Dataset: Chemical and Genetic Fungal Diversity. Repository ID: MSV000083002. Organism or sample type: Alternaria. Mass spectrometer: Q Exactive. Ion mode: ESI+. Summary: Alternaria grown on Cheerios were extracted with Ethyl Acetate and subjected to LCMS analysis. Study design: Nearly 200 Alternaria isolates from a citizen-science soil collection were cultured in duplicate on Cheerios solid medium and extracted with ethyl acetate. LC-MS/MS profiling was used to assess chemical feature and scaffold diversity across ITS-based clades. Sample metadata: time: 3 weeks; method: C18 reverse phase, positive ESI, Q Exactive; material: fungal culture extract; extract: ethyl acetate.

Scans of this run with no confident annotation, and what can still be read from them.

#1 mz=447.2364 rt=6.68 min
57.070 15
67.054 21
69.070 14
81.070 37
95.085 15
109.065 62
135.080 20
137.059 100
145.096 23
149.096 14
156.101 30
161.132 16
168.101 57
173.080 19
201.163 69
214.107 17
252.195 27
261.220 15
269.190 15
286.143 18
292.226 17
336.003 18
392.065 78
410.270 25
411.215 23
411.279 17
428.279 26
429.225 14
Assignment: Mass differences fit H2O to 429.225, 2 H2O to 411.215. Small ions: 173.080 C8H13O4+, 161.132 C12H17+, 156.101 C8H14NO2+, 149.096 C10H13O+, 145.096 C6H13N2O2+, 135.080 C9H11O+, 109.065 C7H9O+, 95.085 C7H11+, 81.070 C6H9+, 69.070 C5H9+, 67.054 C5H7+, 57.070 C4H9+.

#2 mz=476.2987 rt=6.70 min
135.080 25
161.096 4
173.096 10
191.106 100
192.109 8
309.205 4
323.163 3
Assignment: [M+NH4]+ of C27H38O6, probably CCCCOCCOCC(O)COc1ccc(C(C)(C)c2ccc(OCC3CO3)cc2)cc1. Class: Benzene and substituted derivatives. Confidence 0.78.
Peak assignments: 309.205: C18H29O4+ from *C(C)(C)c1ccc(OCC(O)COCCOCCCC)cc1; 191.106: C12H15O2+ from *C(C)(C)c1ccc(OCC2CO2)cc1; 173.096: C12H13O+; 161.096: C11H13O+; 135.080: C9H11O+
Structure candidates for C27H38O6 [M+NH4]+, most likely first: CCCCOCCOCC(O)COc1ccc(C(C)(C)c2ccc(OCC3CO3)cc2)cc1 0.78; other 0.22

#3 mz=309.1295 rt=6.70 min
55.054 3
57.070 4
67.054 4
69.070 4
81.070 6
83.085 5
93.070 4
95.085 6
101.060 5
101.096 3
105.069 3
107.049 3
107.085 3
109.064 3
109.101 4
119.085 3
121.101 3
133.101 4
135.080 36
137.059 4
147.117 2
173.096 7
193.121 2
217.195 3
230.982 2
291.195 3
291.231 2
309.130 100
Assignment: Best ion formula, uncertain: C14H22NaO6+. A better scan would help confirm this. Confidence 0.72.
Peak assignments: 309.130: C14H22NaO6+ precursor; 193.121: C12H17O2+ loss of C2H5NaO4; 173.096: C12H13O+ loss of C2H9NaO5; 147.117: C11H15+ loss of C3H7NaO6; 137.059: C8H9O2+ loss of C6H13NaO4; 135.080: C9H11O+ loss of C5H11NaO5; 133.101: C10H13+ loss of C4H9NaO6; 119.085: C9H11+ loss of C5H11NaO6; 109.101: C8H13+; 109.064: C7H9O+; 107.085: C8H11+; 107.049: C7H7O+; 105.069: C8H9+; 101.096: C6H13O+; 101.060: C5H9O2+; 95.085: C7H11+; 93.070: C7H9+; 83.085: C6H11+; 81.070: C6H9+; 69.070: C5H9+; 67.054: C5H7+; 57.070: C4H9+; 55.054: C4H7+

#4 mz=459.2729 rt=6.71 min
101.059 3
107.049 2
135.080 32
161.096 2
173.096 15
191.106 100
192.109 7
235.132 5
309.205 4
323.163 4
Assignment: [M+H]+ of C27H38O6, probably CCCCOCCOCC(O)COc1ccc(C(C)(C)c2ccc(OCC3CO3)cc2)cc1. Class: Benzene and substituted derivatives. Confidence 0.71.
Peak assignments: 309.205: C18H29O4+ from *C(C)(C)c1ccc(OCC(O)COCCOCCCC)cc1; 235.132: C14H19O3+; 191.106: C12H15O2+ from *C(C)(C)c1ccc(OCC2CO2)cc1; 173.096: C12H13O+; 135.080: C9H11O+
Structure candidates for C27H38O6 [M+H]+, most likely first: CCCCOCCOCC(O)COc1ccc(C(C)(C)c2ccc(OCC3CO3)cc2)cc1 0.71; other 0.29

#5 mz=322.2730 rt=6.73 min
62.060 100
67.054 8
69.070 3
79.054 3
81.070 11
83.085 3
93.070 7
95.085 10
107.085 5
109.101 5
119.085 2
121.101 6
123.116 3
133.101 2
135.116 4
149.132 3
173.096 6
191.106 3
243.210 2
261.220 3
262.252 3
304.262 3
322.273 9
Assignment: Tentatively the lipid NAE 18:3 (C20H35NO2, [M+H]+). Confidence 0.98.
Peak assignments: 322.273: C20H36NO2+ precursor; 173.096: C12H13O+ loss of C8H23NO; 135.116: C10H15+ loss of C10H21NO2; 109.101: C8H13+; 107.085: C8H11+; 95.085: C7H11+; 93.070: C7H9+; 81.070: C6H9+; 67.054: C5H7+; 62.060: C2H8NO+

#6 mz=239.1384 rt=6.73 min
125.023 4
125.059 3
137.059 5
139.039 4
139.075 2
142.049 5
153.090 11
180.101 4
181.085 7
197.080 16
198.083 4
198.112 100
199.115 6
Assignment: Best ion formula, uncertain: C12H19N2O3+. Confidence 0.87.
Peak assignments: 198.112: C10H16NO3+ loss of C2H3N; 181.085: C10H13O3+ loss of C2H6N2; 153.090: C9H13O2+ loss of C3H6N2O; 142.049: C6H8NO3+ loss of C6H11N; 137.059: C8H9O2+ loss of C4H10N2O; 125.023: C6H5O3+ loss of C6H14N2

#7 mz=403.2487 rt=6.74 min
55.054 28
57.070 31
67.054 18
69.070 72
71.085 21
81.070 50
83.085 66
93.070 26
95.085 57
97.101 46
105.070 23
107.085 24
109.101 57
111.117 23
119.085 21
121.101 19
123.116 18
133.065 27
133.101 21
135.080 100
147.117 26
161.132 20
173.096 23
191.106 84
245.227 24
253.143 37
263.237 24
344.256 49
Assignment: Small ions: 161.132 C12H17+, 147.117 C11H15+, 135.080 C9H11O+, 133.101 C10H13+, 123.116 C9H15+, 119.085 C9H11+, 111.117 C8H15+, 109.101 C8H13+, 107.085 C8H11+, 105.070 C8H9+, 97.101 C7H13+, 95.085 C7H11+, 93.070 C7H9+, 83.085 C6H11+, 81.070 C6H9+, 71.085 C5H11+, 69.070 C5H9+, 67.054 C5H7+, 57.070 C4H9+, 55.054 C4H7+.

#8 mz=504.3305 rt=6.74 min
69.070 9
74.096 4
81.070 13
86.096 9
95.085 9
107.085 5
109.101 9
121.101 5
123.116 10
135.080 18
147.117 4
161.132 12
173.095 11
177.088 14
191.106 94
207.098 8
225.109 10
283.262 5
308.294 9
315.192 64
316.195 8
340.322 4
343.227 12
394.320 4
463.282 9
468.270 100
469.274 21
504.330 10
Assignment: Best ion formula, uncertain: C29H46NO6+. A better scan would help confirm this.

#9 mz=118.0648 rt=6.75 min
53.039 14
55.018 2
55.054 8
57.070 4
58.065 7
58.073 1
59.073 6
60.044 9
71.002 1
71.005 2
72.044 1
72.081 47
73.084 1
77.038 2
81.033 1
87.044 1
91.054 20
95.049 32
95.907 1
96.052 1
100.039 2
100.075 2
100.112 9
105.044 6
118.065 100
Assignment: Best ion formula, uncertain: C8H8N+.

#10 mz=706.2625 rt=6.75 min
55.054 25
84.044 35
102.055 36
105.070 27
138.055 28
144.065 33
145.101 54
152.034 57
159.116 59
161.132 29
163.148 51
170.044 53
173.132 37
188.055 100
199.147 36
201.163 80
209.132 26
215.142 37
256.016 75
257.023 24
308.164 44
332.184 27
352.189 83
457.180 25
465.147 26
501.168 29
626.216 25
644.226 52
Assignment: Formula candidates: C41H40NO10+ 0.53. Top candidate: [M+H]+ of C41H39NO10. Under C41H40NO10+: main product ions: 644.226 C39H34NO8+, 626.216 C39H32NO7+, 501.168 C33H25O5+, 465.147 C33H21O3+, 457.180 C32H25O3+, 352.189 C22H26NO3+, 332.184 C19H26NO4+, 308.164 C20H22NO2+, 215.142 C15H19O+, 209.132 C16H17+, 201.163 C15H21+, 199.147 C15H19+, 188.055 C7H10NO5+, 173.132 C13H17+, 170.044 C7H8NO4+, 163.148 C12H19+, 161.132 C12H17+, 159.116 C12H15+, 152.034 C7H6NO3+, 145.101 C11H13+, 144.065 C6H10NO3+, 138.055 C7H8NO2+, 105.070 C8H9+, 102.055 C4H8NO2+, 84.044 C4H6NO+, 55.054 C4H7+.

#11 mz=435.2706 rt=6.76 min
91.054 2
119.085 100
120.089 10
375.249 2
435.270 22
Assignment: Best ion formula, uncertain: C23H40NaO6+.
Peak assignments: 435.270: C23H40NaO6+ precursor; 119.085: C9H11+

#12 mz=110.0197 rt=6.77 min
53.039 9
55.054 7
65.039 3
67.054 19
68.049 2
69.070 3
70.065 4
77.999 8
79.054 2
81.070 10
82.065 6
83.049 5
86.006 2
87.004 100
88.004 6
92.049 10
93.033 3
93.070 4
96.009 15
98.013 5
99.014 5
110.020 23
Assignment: No annotation.

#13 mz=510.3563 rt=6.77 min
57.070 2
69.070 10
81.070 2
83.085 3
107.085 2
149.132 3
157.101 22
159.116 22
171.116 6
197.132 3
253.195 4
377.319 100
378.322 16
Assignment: Best ion formula, uncertain: C32H48NO4+. Confidence 0.88.
Peak assignments: 377.319: C28H41+ loss of C4H7NO4; 171.116: C13H15+; 159.116: C12H15+; 157.101: C12H13+; 69.070: C5H9+

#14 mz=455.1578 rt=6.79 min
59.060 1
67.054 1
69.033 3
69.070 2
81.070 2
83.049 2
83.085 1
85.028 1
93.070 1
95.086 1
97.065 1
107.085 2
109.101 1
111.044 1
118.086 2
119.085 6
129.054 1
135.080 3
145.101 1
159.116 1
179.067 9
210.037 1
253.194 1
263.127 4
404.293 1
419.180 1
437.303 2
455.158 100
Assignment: Best ion formula, uncertain: C24H29ClNaO5+. Confidence 0.63.
Peak assignments: 455.158: C24H29ClNaO5+ precursor; 263.127: C15H19O4+ loss of C9H10ClNaO; 253.194: C19H25+; 179.067: C8H12NaO3+; 159.116: C12H15+; 145.101: C11H13+; 135.080: C9H11O+; 129.054: C6H9O3+; 119.085: C9H11+; 111.044: C6H7O2+; 109.101: C8H13+; 107.085: C8H11+; 97.065: C6H9O+; 95.086: C7H11+; 93.070: C7H9+; 85.028: C4H5O2+; 83.085: C6H11+; 83.049: C5H7O+; 81.070: C6H9+; 69.070: C5H9+; 69.033: C4H5O+; 67.054: C5H7+

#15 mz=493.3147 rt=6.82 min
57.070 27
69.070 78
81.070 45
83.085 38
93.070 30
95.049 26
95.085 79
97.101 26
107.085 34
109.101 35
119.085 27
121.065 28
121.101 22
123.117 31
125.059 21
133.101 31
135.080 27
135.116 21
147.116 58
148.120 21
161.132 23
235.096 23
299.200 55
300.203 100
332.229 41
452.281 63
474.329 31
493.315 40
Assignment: Ion C28H45O7+, likely [M+H]+ of C28H44O7; structure open. Confidence 0.73.
Peak assignments: 493.315: C28H45O7+ precursor; 299.200: C20H27O2+ loss of C8H18O5; 235.096: C13H15O4+; 161.132: C12H17+; 147.116: C11H15+; 135.116: C10H15+; 135.080: C9H11O+; 133.101: C10H13+; 125.059: C7H9O2+; 123.117: C9H15+; 121.065: C8H9O+; 119.085: C9H11+; 109.101: C8H13+; 107.085: C8H11+; 97.101: C7H13+; 95.085: C7H11+; 95.049: C6H7O+; 93.070: C7H9+; 83.085: C6H11+; 81.070: C6H9+; 69.070: C5H9+; 57.070: C4H9+

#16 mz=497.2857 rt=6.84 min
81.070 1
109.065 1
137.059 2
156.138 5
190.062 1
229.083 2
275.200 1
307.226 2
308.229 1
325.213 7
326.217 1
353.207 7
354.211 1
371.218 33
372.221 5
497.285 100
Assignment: Ion C28H42NaO6+, likely [M+Na]+ of C28H42O6; structure open. Confidence 0.84.
Peak assignments: 497.285: C28H42NaO6+ precursor; 371.218: C21H32NaO4+ loss of C7H10O2; 353.207: C21H30NaO3+ loss of C7H12O3; 325.213: C20H30NaO2+ loss of C8H12O4; 307.226: C19H31O3+ loss of C9H11NaO3; 229.083: C12H14NaO3+; 137.059: C8H9O2+

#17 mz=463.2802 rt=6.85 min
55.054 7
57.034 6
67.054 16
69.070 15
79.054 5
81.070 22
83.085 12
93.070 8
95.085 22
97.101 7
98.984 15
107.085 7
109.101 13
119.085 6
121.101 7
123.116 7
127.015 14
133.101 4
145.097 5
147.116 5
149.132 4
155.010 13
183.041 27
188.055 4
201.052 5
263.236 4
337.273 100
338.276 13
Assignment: Tentatively CCCCCC=CCC=CCCCCCCCC(=O)OCC(O)COP(=O)(O)OCC or a related isomer (C23H43O7P, [M+H]+). Class: Glycerophospholipids. Confidence 0.59.
Peak assignments: 337.273: C21H37O3+ loss of C2H7O4P; 263.236: C18H31O+; 201.052: C5H14O6P+; 183.041: C5H12O5P+; 155.010: C3H8O5P+; 149.132: C11H17+; 147.116: C11H15+; 133.101: C10H13+; 127.015: C2H8O4P+; 123.116: C9H15+; 119.085: C9H11+; 109.101: C8H13+; 107.085: C8H11+; 98.984: H4O4P+; 97.101: C7H13+; 95.085: C7H11+; 93.070: C7H9+; 83.085: C6H11+; 81.070: C6H9+; 79.054: C6H7+; 69.070: C5H9+; 67.054: C5H7+; 57.034: C3H5O+; 55.054: C4H7+
Structure candidates for C23H43O7P [M+H]+, most likely first: CCCCCC=CCC=CCCCCCCCC(=O)OCC(O)COP(=O)(O)OCC 0.59; CCCCCC=CCC=CCCCCCCCC(=O)OC(CO)COP(=O)(O)OCC (in silico) 0.03; other 0.38

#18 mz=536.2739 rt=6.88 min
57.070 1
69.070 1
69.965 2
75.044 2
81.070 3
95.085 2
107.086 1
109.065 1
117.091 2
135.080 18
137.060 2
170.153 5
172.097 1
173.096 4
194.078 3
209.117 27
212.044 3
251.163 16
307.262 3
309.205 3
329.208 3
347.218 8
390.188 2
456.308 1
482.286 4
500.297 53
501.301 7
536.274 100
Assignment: Ion C27H44ClNNaO6+, likely [M+Na]+ of C27H44ClNO6; structure open. A better scan would help confirm this. Confidence 0.89.
Peak assignments: 536.274: C27H44ClNNaO6+ precursor; 500.297: C27H43NNaO6+ loss of HCl; 347.218: C19H32NaO4+ loss of C8H12ClNO2; 329.208: C19H30NaO3+; 309.205: C18H29O4+; 307.262: C20H35O2+; 251.163: C15H23O3+; 212.044: C8H12ClNNaO2+; 209.117: C12H17O3+; 194.078: C8H13NNaO3+; 173.096: C12H13O+; 170.153: C10H20NO+; 137.060: C8H9O2+; 135.080: C9H11O+; 81.070: C6H9+

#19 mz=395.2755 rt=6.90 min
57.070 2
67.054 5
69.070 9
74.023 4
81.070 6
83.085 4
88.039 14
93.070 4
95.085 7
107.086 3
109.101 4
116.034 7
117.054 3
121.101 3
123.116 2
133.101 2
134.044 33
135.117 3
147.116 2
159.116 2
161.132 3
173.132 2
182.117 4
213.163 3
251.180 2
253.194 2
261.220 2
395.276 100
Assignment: Best ion formula, uncertain: C21H40NaO5+.
